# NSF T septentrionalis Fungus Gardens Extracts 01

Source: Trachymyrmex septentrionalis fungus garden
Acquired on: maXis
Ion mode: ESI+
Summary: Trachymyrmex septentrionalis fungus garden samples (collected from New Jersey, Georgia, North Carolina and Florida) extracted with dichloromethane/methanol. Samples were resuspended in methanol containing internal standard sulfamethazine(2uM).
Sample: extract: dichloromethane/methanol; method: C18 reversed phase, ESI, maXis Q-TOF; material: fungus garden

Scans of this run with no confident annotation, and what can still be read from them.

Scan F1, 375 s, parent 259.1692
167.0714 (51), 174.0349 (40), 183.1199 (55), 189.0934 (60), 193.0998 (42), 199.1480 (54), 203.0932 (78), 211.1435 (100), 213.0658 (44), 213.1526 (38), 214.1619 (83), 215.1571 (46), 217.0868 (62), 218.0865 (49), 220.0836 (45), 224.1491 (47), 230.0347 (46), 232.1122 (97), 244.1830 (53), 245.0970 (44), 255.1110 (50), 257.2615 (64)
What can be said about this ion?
Neutral losses: C2H4O2 to 199.1480.

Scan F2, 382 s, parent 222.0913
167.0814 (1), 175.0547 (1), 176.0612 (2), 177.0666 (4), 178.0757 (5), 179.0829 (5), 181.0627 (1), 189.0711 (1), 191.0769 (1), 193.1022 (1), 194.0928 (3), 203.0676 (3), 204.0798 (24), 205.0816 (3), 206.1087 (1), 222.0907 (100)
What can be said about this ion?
Likely formula C15H11NO ([M+H]+, ion C15H12NO+). Confidence 0.90.
Fragment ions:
  222.0907 precursor
  204.0798 C15H10N+ (loss of H2O)

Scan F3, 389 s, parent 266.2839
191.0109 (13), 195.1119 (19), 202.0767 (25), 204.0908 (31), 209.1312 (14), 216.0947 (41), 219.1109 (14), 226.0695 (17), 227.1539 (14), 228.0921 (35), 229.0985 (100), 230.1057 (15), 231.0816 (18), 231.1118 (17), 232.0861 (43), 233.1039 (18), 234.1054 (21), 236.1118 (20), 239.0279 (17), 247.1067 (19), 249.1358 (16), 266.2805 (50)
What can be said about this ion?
Ion formula probably C18H36N+. May be an in-source fragment. Much of the strong signal is not assigned to this ion.

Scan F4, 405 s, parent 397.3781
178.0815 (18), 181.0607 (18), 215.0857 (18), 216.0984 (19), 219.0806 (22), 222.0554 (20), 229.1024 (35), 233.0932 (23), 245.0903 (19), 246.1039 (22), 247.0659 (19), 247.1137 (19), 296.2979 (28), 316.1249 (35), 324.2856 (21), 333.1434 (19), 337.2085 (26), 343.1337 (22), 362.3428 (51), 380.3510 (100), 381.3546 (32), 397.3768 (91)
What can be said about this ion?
Ion formula probably C24H49N2O2+. Much of the strong signal is not assigned to this ion.

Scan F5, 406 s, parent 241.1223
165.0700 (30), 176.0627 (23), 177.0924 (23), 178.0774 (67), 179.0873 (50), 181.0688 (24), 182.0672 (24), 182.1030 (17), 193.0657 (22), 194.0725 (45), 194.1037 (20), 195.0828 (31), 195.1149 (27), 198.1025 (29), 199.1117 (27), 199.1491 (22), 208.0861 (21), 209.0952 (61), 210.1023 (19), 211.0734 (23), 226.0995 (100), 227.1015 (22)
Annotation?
Ion formula C16H17O2+; adduct and structure open.

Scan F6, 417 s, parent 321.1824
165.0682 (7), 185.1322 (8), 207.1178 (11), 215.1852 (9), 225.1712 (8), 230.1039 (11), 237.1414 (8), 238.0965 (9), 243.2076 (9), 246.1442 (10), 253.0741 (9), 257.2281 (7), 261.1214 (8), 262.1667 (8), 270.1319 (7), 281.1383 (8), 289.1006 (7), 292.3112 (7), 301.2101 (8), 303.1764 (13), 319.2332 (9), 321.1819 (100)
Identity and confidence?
Ion formula C20H26NaO2+; adduct and structure open. Another ion of the same compound would help confirm this.

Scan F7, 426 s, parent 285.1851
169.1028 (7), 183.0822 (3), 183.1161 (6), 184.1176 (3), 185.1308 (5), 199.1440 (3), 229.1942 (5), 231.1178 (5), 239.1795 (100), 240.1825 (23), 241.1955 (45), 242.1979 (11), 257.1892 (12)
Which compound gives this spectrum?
Ion formula C19H25O2+; adduct and structure open. This scan alone may not settle the call. Confidence 0.97.
Fragment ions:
  257.1892 C18H25O+ (loss of CO)
  241.1955 C18H25+ (loss of CO2)
  239.1795 C18H23+ (loss of CH2O2)
  229.1942 C17H25+ (loss of C2O2)
  183.1161 C14H15+

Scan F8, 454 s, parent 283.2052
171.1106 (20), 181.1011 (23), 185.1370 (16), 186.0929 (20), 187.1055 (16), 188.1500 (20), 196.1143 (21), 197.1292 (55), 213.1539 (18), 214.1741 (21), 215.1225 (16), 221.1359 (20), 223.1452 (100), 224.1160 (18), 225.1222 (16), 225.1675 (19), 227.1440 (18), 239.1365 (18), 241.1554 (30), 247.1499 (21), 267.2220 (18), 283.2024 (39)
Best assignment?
Ion formula probably C20H27O+. Much of the strong signal is not assigned to this ion.

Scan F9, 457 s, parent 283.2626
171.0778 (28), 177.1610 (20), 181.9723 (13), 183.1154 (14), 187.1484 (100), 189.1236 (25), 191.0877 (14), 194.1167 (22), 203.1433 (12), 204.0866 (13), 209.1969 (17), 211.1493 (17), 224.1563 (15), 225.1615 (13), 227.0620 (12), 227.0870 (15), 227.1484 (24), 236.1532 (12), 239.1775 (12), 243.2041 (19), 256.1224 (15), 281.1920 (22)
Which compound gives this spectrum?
Ion formula probably C18H35O2+. Much of the strong signal is not assigned to this ion.

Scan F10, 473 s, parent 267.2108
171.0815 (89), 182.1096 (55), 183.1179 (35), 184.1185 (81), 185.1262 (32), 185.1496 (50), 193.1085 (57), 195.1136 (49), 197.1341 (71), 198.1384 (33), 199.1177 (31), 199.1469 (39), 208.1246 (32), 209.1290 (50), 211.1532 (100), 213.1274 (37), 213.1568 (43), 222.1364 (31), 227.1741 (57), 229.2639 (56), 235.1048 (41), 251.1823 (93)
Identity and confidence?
Ion formula probably C20H27+. This scan alone may not settle the call. Much of the strong signal is not assigned to this ion.

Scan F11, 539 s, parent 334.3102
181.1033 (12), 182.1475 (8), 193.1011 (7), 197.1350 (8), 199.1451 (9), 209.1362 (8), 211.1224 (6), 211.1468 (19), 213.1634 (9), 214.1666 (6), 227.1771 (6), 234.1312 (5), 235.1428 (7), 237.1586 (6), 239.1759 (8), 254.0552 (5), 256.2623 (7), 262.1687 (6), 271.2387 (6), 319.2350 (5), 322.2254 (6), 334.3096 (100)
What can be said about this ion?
Ion formula probably C22H40NO+.

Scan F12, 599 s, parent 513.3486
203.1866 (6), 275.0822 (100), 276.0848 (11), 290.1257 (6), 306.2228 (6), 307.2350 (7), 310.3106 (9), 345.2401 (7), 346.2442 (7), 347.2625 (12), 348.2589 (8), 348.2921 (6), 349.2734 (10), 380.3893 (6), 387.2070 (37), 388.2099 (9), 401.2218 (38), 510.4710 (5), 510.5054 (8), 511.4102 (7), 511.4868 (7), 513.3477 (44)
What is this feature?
Ion formula probably C32H50O3P+. Confidence 0.54.
Fragment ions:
  513.3477 precursor
  401.2218 C24H34O3P+
  387.2070 C23H32O3P+
  275.0822 C15H16O3P+
Possible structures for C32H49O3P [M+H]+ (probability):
  CCCCCCCCCOP1Oc2c(cc(C)cc2C(C)(C)C)Cc2cc(C)cc(C(C)(C)C)c2O1 (14%)
  other (86%)

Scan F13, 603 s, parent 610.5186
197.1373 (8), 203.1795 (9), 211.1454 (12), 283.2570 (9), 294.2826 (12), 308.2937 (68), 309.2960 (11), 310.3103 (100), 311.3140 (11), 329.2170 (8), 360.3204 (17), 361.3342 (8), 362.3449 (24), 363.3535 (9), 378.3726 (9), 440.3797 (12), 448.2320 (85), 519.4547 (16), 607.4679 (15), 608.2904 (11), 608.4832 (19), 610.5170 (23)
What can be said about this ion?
Ion formula probably C40H68NO3+.

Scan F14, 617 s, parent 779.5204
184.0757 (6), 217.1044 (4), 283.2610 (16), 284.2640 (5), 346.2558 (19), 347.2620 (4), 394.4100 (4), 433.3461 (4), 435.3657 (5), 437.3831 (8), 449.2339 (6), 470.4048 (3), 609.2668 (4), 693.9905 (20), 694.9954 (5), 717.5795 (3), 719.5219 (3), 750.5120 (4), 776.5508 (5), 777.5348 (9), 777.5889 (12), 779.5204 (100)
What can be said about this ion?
Ion formula probably C42H77NaO9P+. Another ion of the same compound would help confirm this.

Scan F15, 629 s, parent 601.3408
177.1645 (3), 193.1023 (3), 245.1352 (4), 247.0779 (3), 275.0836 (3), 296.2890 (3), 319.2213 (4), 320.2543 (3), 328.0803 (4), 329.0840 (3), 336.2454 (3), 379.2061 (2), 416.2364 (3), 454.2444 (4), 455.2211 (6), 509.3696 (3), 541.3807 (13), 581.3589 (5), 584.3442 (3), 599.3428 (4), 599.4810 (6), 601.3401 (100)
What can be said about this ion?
Ion formula probably C36H51NaO4P+. Another ion of the same compound would help confirm this.

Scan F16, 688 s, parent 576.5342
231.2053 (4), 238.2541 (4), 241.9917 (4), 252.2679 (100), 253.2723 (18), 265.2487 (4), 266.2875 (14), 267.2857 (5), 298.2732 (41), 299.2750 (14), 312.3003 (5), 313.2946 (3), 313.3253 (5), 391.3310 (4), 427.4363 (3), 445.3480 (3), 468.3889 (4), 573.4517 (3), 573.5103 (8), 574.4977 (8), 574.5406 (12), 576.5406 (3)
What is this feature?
Tentatively the lipid Cer 37:3;O2 (C37H69NO3, [M+H]+). Confidence 0.57.
Fragment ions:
  576.5406 precursor
  298.2732 C18H36NO2+
  252.2679 C17H34N+

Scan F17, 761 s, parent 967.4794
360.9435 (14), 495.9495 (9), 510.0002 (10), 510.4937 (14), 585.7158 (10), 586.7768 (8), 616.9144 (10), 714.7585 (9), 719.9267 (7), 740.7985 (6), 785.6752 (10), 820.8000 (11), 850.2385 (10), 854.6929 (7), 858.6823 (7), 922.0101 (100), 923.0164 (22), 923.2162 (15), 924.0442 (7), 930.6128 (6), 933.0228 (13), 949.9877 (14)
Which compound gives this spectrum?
Ion formula probably C54H72NaO14+. Much of the strong signal is not assigned to this ion.
